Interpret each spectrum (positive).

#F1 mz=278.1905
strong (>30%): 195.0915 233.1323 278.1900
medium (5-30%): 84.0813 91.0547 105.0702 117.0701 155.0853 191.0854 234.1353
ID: Ion formula C20H24N+; adduct and structure open. Retention 3.9 min.
Fragment ions: m/z 278.1900 C20H24N+ precursor; m/z 233.1323 C18H17+ loss of C2H7N; m/z 191.0854 C15H11+ loss of C5H13N; m/z 155.0853 C12H11+ loss of C8H13N; m/z 117.0701 C9H9+ loss of C11H15N; m/z 105.0702 C8H9+ loss of C12H15N; m/z 91.0547 C7H7+ loss of C13H17N; m/z 84.0813 C5H10N+ loss of C15H14

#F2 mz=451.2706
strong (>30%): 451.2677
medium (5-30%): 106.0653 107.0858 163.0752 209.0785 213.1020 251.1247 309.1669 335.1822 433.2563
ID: Small ions: 107.0858 C8H11+, 106.0653 C7H8N+. Retention 3.8 min.

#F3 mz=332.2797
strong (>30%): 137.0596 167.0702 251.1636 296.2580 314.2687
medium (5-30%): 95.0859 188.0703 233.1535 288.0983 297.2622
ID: C18H38NO4+; most likely C18H37NO4 as [M+H]+. No structure assigned. Retention 3.9 min.
Fragment ions: m/z 314.2687 C18H36NO3+ loss of H2O; m/z 296.2580 C18H34NO2+ loss of 2 H2O; m/z 137.0596 C8H9O2+ loss of C10H29NO2; m/z 95.0859 C7H11+

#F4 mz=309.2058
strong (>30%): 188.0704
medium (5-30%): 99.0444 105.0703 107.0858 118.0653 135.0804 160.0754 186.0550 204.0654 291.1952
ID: Ion formula probably C18H29O4+. Much of the strong signal is not assigned to this ion. Retention 3.8 min.

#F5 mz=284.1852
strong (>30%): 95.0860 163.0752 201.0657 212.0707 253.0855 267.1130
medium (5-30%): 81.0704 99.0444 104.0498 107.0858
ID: Ion formula probably C15H26NO4+. Much of the strong signal is not assigned to this ion. Retention 3.7 min.

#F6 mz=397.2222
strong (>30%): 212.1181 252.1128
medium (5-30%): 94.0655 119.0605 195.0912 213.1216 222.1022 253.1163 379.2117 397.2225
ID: Small ions: 119.0605 C7H7N2+, 94.0655 C6H8N+. Retention 3.5 min.

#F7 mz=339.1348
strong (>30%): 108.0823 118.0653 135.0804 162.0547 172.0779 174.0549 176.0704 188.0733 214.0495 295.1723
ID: Small ions: 135.0804 C9H11O+, 118.0653 C8H8N+. Retention 3.8 min.

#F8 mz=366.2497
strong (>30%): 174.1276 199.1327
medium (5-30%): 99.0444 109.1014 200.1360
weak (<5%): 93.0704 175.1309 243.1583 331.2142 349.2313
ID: Small ions: 174.1276 C12H16N+, 109.1014 C8H13+, 99.0444 C5H7O2+. Retention 3.4 min.

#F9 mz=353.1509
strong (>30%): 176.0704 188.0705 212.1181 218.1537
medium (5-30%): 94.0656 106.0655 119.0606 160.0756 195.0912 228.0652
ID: Ion formula probably C20H21N2O4+. A better scan would help confirm this. Retention 3.9 min.
Fragment ions: m/z 228.0652 C13H10NO3+ loss of C7H11NO; m/z 195.0912 C13H11N2+ loss of C7H10O4; m/z 188.0705 C11H10NO2+ loss of C9H11NO2; m/z 176.0704 C10H10NO2+ loss of C10H11NO2; m/z 160.0756 C10H10NO+ loss of C10H11NO3; m/z 119.0606 C7H7N2+; m/z 106.0655 C7H8N+; m/z 94.0656 C6H8N+

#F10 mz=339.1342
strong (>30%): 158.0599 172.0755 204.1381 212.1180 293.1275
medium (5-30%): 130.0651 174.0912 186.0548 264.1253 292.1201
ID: C19H19N2O4+; most likely C19H18N2O4 as [M+H]+. No structure assigned. Retention 3.6 min.
Fragment ions: m/z 293.1275 C18H17N2O2+ loss of CH2O2; m/z 292.1201 C18H16N2O2+•; m/z 264.1253 C17H16N2O+•; m/z 186.0548 C11H8NO2+ loss of C8H11NO2; m/z 174.0912 C11H12NO+ loss of C8H7NO3; m/z 172.0755 C11H10NO+ loss of C8H9NO3; m/z 158.0599 C10H8NO+ loss of C9H11NO3; m/z 130.0651 C9H8N+

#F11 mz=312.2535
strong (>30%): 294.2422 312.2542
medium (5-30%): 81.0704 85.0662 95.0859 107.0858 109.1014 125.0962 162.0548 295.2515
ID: Ion formula C18H34NO3+; adduct and structure open. A better scan would help confirm this. Retention 3.7 min.
Fragment ions: m/z 312.2542 C18H34NO3+ precursor; m/z 294.2422 C18H32NO2+ loss of H2O; m/z 125.0962 C8H13O+ loss of C10H21NO2; m/z 109.1014 C8H13+; m/z 107.0858 C8H11+; m/z 95.0859 C7H11+; m/z 81.0704 C6H9+

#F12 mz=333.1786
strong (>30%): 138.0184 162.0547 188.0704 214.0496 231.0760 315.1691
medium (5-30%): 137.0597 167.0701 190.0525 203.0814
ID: Mass differences fit H2O to 315.1691. Retention 4.0 min.

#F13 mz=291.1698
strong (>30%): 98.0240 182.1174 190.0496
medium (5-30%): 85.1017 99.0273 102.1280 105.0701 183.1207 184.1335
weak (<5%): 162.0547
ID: Formula candidates: C16H23N2O3+ (88% of fragment height). Top candidate: [M+H]+ of C16H22N2O3. If C16H23N2O3+: assigned ions: 190.0496 C10H8NO3+, 184.1335 C10H18NO2+, 182.1174 C10H16NO2+, 162.0547 C9H8NO2+, 105.0701 C8H9+, 102.1280 C6H16N+, 98.0240 C4H4NO2+, 85.1017 C6H13+. Retention 3.8 min.

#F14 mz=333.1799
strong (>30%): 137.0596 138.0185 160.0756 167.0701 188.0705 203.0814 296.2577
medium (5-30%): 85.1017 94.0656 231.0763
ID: Ion formula probably C18H25N2O4+. Retention 3.9 min.
Fragment ions: m/z 231.0763 C12H11N2O3+ loss of C6H14O; m/z 203.0814 C11H11N2O2+ loss of C7H14O2; m/z 188.0705 C11H10NO2+ loss of C7H15NO2; m/z 167.0701 C9H11O3+ loss of C9H14N2O; m/z 160.0756 C10H10NO+ loss of C8H15NO3; m/z 138.0185 C6H4NO3+ loss of C12H21NO; m/z 137.0596 C8H9O2+ loss of C10H16N2O2; m/z 94.0656 C6H8N+; m/z 85.1017 C6H13+

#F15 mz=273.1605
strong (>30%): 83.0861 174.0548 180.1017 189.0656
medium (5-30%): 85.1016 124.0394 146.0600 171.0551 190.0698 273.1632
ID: Ion formula probably C16H21N2O2+. Retention 4.0 min.
Fragment ions: m/z 189.0656 C10H9N2O2+ loss of C6H12; m/z 180.1017 C10H14NO2+ loss of C6H7N; m/z 174.0548 C10H8NO2+ loss of C6H13N; m/z 171.0551 C10H7N2O+ loss of C6H14O; m/z 146.0600 C9H8NO+ loss of C7H13NO; m/z 124.0394 C6H6NO2+ loss of C10H15N; m/z 85.1016 C6H13+ loss of C10H8N2O2; m/z 83.0861 C6H11+ loss of C10H10N2O2

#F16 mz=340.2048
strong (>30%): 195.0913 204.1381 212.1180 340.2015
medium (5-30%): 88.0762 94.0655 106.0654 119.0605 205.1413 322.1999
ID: Small ions: 119.0605 C7H7N2+, 106.0654 C7H8N+, 94.0655 C6H8N+, 88.0762 C4H10NO+. Retention 3.5 min.

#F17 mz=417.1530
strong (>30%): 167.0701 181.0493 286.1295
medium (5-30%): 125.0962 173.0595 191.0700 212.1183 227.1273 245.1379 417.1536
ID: Ion formula probably C22H25O8+. A better scan would help confirm this. Retention 3.7 min.
Fragment ions: m/z 417.1536 C22H25O8+ precursor; m/z 227.1273 C12H19O4+ loss of C10H6O4; m/z 191.0700 C11H11O3+; m/z 181.0493 C9H9O4+; m/z 173.0595 C11H9O2+; m/z 167.0701 C9H11O3+; m/z 125.0962 C8H13O+

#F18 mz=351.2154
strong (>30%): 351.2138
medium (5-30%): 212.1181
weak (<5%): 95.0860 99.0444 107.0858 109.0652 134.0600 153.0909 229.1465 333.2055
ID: Mass differences fit H2O to 333.2055. Small ions: 109.0652 C7H9O+, 107.0858 C8H11+, 99.0444 C5H7O2+, 95.0860 C7H11+. Retention 3.5 min.

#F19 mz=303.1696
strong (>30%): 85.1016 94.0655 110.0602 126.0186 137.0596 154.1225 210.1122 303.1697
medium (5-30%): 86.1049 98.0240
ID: Ion formula probably C17H23N2O3+. Retention 3.8 min.
Fragment ions: m/z 303.1697 C17H23N2O3+ precursor; m/z 210.1122 C11H16NO3+ loss of C6H7N; m/z 154.1225 C9H16NO+ loss of C8H7NO2; m/z 137.0596 C8H9O2+ loss of C9H14N2O; m/z 126.0186 C5H4NO3+ loss of C12H19N; m/z 110.0602 C6H8NO+ loss of C11H15NO2; m/z 98.0240 C4H4NO2+; m/z 94.0655 C6H8N+; m/z 85.1016 C6H13+

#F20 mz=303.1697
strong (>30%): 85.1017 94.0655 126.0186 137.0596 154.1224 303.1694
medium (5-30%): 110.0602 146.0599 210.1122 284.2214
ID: Ion formula probably C17H23N2O3+. Retention 4.0 min.
Fragment ions: m/z 303.1694 C17H23N2O3+ precursor; m/z 210.1122 C11H16NO3+ loss of C6H7N; m/z 154.1224 C9H16NO+ loss of C8H7NO2; m/z 146.0599 C9H8NO+ loss of C8H15NO2; m/z 137.0596 C8H9O2+ loss of C9H14N2O; m/z 126.0186 C5H4NO3+ loss of C12H19N; m/z 110.0602 C6H8NO+ loss of C11H15NO2; m/z 94.0655 C6H8N+; m/z 85.1017 C6H13+

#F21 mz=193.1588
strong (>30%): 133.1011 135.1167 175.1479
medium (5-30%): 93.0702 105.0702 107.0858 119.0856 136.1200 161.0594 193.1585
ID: C13H21O+; most likely C13H20O as [M+H]+. No structure assigned. Retention 3.6 min.
Ranked candidates for C13H20O [M+H]+: Ionone, CC(=O)C=CC1C(C)=CCCC1(C)C, p=0.10; 1-(3-methyl-6-prop-1-en-2-ylcyclohex-2-en-1-yl)propan-2-one, C=C(C)C1CCC(C)=CC1CC(C)=O, p=0.05; pseudoionone, CC(=O)C=CC=C(C)CCC=C(C)C, p=0.04; something else, p=0.81
Fragment ions: m/z 193.1585 C13H21O+ precursor; m/z 175.1479 C13H19+ loss of H2O; m/z 135.1167 C10H15+ loss of C3H6O; m/z 133.1011 C10H13+ loss of C3H8O; m/z 119.0856 C9H11+ loss of C4H10O; m/z 107.0858 C8H11+ loss of C5H10O; m/z 105.0702 C8H9+ loss of C5H12O; m/z 93.0702 C7H9+ loss of C6H12O

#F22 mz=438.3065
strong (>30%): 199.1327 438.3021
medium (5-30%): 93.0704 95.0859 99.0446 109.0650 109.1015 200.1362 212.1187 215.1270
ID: Ion formula probably C21H44NO8+. Another ion of the same compound would help confirm this. Retention 3.5 min.
Fragment ions: m/z 438.3021 C21H44NO8+ precursor; m/z 215.1270 C11H19O4+; m/z 212.1187 C15H16O+•; m/z 199.1327 C11H19O3+; m/z 109.1015 C8H13+; m/z 109.0650 C7H9O+; m/z 99.0446 C5H7O2+; m/z 95.0859 C7H11+; m/z 93.0704 C7H9+

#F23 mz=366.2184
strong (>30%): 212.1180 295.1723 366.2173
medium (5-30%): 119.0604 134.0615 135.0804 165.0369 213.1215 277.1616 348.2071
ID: C22H28N3O2+; most likely C22H27N3O2 as [M+H]+. No structure assigned. A better scan would help confirm this. Retention 4.0 min.
Fragment ions: m/z 366.2173 C22H28N3O2+ precursor; m/z 348.2071 C22H26N3O+ loss of H2O; m/z 212.1180 C13H14N3+ loss of C9H14O2; m/z 135.0804 C9H11O+; m/z 119.0604 C7H7N2+

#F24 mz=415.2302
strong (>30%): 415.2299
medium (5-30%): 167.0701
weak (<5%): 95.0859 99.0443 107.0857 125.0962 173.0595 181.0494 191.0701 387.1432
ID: Small ions: 125.0962 C8H13O+, 107.0857 C8H11+, 99.0443 C5H7O2+, 95.0859 C7H11+. Retention 3.6 min.

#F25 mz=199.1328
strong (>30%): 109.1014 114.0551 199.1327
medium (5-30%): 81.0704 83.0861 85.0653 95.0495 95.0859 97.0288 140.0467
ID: C11H19O3+; most likely C11H18O3 as [M+H]+. No structure assigned. Retention 3.5 min.
Fragment ions: m/z 199.1327 C11H19O3+ precursor; m/z 109.1014 C8H13+ loss of C3H6O3; m/z 97.0288 C5H5O2+ loss of C6H14O; m/z 95.0859 C7H11+ loss of C4H8O3; m/z 95.0495 C6H7O+ loss of C5H12O2; m/z 85.0653 C5H9O+ loss of C6H10O2; m/z 83.0861 C6H11+ loss of C5H8O3; m/z 81.0704 C6H9+ loss of C5H10O3

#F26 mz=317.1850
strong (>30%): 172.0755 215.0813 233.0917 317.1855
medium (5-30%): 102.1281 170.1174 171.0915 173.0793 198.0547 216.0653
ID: Ion formula probably C18H25N2O3+. Retention 3.8 min.
Fragment ions: m/z 317.1855 C18H25N2O3+ precursor; m/z 233.0917 C12H13N2O3+ loss of C6H12; m/z 216.0653 C12H10NO3+ loss of C6H15N; m/z 215.0813 C12H11N2O2+ loss of C6H14O; m/z 172.0755 C11H10NO+ loss of C7H15NO2; m/z 171.0915 C11H11N2+ loss of C7H14O3; m/z 170.1174 C9H16NO2+ loss of C9H9NO; m/z 102.1281 C6H16N+

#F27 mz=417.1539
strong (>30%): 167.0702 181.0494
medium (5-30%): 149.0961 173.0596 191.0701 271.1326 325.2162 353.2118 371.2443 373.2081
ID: C22H25O8+; most likely C22H24O8 as [M+H]+. No structure assigned. Retention 3.9 min.
Ranked candidates: COc1cc(C2OCC3C(c4cc(OC)c5c(c4)OCO5)OCC23)cc(OC)c1O as [M+H]+, p=0.07; COc1cc(C2OCC3C(c4cc(OC)c(O)c(OC)c4)OCC23)cc(C=O)c1O as [M+H]+, p=0.04; Ciwujiatone, COc1cc(C(=O)C2COC(c3cc(OC)c(O)c(OC)c3)C2CO)cc(OC)c1O as [M+H-H2O]+, p=0.04; 1-Acetoxypinoresinol, COc1cc(C2OCC3(OC(C)=O)C(c4ccc(O)c(OC)c4)OCC23)ccc1O as [M+H]+, p=0.04; something else, p=0.81
Fragment ions: m/z 271.1326 C17H19O3+ loss of C5H6O5; m/z 191.0701 C11H11O3+; m/z 181.0494 C9H9O4+; m/z 173.0596 C11H9O2+; m/z 167.0702 C9H11O3+; m/z 149.0961 C10H13O+

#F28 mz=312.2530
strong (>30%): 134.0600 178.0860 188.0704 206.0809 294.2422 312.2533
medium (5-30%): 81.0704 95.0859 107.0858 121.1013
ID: Ion formula probably C18H34NO3+. Retention 3.8 min.
Ranked candidates for C18H30O3 [M+NH4]+: juvenile hormone I, CCC(=CCCC(C)=CC(=O)OC)CCC1OC1(C)CC, p=0.14; something else, p=0.86
Fragment ions: m/z 312.2533 C18H34NO3+ precursor; m/z 294.2422 C18H32NO2+ loss of H2O; m/z 134.0600 C8H8NO+ loss of C10H26O2; m/z 121.1013 C9H13+ loss of C9H21NO3; m/z 107.0858 C8H11+; m/z 95.0859 C7H11+; m/z 81.0704 C6H9+

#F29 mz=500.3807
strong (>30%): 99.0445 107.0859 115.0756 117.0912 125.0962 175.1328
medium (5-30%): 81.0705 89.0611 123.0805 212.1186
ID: Ion formula probably C24H54NO9+. Retention 4.0 min.
Fragment ions: m/z 212.1186 C15H16O+•; m/z 175.1328 C9H19O3+; m/z 125.0962 C8H13O+; m/z 123.0805 C8H11O+; m/z 117.0912 C6H13O2+; m/z 115.0756 C6H11O2+; m/z 107.0859 C8H11+; m/z 99.0445 C5H7O2+; m/z 81.0705 C6H9+

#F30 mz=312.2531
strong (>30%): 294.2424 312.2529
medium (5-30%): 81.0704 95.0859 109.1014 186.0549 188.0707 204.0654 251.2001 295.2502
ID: Ion formula C18H34NO3+; adduct and structure open. A better scan would help confirm this. Retention 3.6 min.
Fragment ions: m/z 312.2529 C18H34NO3+ precursor; m/z 294.2424 C18H32NO2+ loss of H2O; m/z 251.2001 C16H27O2+ loss of C2H7NO; m/z 109.1014 C8H13+; m/z 95.0859 C7H11+; m/z 81.0704 C6H9+

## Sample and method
Organism listed for the study: Bike
MS platform: Q Exactive
Preparation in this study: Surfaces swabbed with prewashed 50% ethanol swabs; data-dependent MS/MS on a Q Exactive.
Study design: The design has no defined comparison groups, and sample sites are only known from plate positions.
Material: swab of bike, helmet or lock surface
Extract: 50% ethanol swab
Setting: bike and helmet surfaces
Title: Wide MS Course Human Habitat Group 1
Repository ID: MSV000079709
